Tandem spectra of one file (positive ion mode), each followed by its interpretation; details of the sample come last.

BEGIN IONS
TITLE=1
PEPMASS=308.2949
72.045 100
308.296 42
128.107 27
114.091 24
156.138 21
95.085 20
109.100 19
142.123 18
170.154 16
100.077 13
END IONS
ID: A weak lead: FA 18:2 amide of dimethylamine, C20H37NO, [M+H]+. RT = 6.2 min

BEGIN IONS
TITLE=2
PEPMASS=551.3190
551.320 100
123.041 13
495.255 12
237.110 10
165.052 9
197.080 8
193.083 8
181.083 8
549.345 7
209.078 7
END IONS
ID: Mass differences fit C4H8 to 495.255. Tentative formulas, best first: C28H48NaO9+ (86% of fragment height). RT = 6.2 min

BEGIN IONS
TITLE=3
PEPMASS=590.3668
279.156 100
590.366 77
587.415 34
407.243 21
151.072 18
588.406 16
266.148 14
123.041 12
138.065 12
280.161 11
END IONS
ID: Low-mass fragments fit 138.065 C6H8N3O+. RT = 6.3 min

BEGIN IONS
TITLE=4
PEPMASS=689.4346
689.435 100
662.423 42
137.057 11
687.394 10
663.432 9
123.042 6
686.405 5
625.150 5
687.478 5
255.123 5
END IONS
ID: Mass differences fit HCN to 662.423. RT = 6.3 min

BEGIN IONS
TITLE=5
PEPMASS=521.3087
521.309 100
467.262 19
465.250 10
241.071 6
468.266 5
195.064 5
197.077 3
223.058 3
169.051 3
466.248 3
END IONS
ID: Ion formula C27H46NaO8+; adduct and structure open. This scan alone may not settle the call. RT = 6.3 min

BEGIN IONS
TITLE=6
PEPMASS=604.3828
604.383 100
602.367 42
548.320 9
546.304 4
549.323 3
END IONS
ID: Mass differences fit C4H8 to 548.320. Tentative formulas, best first: C34H54NO8+ (84% of fragment height). RT = 6.3 min

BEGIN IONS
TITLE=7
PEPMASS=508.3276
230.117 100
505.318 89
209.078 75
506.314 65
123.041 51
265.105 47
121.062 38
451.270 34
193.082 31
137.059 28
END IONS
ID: Tentative composition C28H46NO7+. This scan alone may not settle the call. RT = 6.3 min

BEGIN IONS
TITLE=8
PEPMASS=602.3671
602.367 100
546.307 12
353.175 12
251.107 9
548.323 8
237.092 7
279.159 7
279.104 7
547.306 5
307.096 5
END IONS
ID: No annotation. RT = 6.3 min

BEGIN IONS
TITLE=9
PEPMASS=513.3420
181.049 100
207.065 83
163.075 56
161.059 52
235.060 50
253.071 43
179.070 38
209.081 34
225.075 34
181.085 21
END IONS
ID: C28H49O8+; most likely C28H48O8 as [M+H]+. No structure assigned. RT = 6.4 min

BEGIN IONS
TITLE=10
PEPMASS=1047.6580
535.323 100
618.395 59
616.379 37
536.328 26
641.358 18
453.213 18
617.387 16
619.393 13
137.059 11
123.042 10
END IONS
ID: C56H96NaO16+; most likely C28H48O8 as [2M+Na]+. No structure assigned. Another ion of the same compound would help confirm this. RT = 6.4 min

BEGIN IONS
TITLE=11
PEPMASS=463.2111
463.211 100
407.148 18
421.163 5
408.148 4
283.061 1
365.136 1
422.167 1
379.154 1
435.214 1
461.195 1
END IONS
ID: Mass differences fit C3H6 to 421.163, C4H8 to 407.148. Tentative composition C28H31O6+. RT = 6.4 min.
Candidates for C28H30O6 [M+H]+, with the chance of each: Mangostenone B, CC(C)=CCc1c(O)c2c(c3c(=O)c4c(O)c5c(cc4oc13)OC(C)(C)C=C5)CCC(C)(C)O2, p=0.08 | COc1ccc(-c2coc3c4c(c(CC=C(C)C)c(OC)c3c2=O)OC(C)(C)C=C4)cc1OC, p=0.07 | morusin trimethyl ether, COc1ccc(-c2oc3c4c(cc(OC)c3c(=O)c2CC=C(C)C)OC(C)(C)C=C4)c(OC)c1, p=0.05 | COc1ccc(-c2coc3c(CC=C(C)C)c4c(c(OC)c3c2=O)C=CC(C)(C)O4)cc1OC, p=0.05 | other, p=0.75

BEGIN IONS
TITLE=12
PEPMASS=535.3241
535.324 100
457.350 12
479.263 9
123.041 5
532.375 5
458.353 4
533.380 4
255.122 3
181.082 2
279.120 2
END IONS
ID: Tentative composition C28H48NaO8+. Another ion of the same compound would help confirm this. RT = 6.5 min

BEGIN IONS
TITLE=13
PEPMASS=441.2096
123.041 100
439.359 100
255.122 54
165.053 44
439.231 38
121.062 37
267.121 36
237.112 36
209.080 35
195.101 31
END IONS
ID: C20H34NaO9+; most likely C20H34O9 as [M+Na]+. No structure assigned. This scan alone may not settle the call. RT = 6.5 min

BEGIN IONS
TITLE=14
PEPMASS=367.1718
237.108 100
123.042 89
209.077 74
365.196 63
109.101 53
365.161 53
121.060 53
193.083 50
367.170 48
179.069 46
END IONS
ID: Tentative composition C17H28NaO7+. This spectrum alone may not be enough to confirm it. RT = 6.5 min

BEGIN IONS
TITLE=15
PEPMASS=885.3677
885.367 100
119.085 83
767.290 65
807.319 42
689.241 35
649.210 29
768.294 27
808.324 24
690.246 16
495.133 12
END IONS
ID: Mass differences fit C6H6 to 807.319. Tentatively CC(C)(c1ccccc1)c1ccc(OP2(=O)OCC3(CO2)COP(=O)(Oc2ccc(C(C)(C)c4ccccc4)cc2C(C)(C)c2ccccc2)OC3)c(C(C)(C)c2ccccc2)c1 (C53H58O8P2, [M+H]+). RT = 6.7 min.
Candidates for C53H58O8P2 [M+H]+, with the chance of each: CC(C)(c1ccccc1)c1ccc(OP2(=O)OCC3(CO2)COP(=O)(Oc2ccc(C(C)(C)c4ccccc4)cc2C(C)(C)c2ccccc2)OC3)c(C(C)(C)c2ccccc2)c1, p=0.55 | other, p=0.45

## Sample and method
Sample origin: Mortierella alpina
Acquired on: impact HD
Preparation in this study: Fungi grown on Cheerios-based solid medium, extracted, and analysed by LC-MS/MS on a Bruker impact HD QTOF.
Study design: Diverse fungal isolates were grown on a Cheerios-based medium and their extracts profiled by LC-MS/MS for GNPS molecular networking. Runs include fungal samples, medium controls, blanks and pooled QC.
Material: fungal culture extract
Medium: Cheerios-based medium
Title: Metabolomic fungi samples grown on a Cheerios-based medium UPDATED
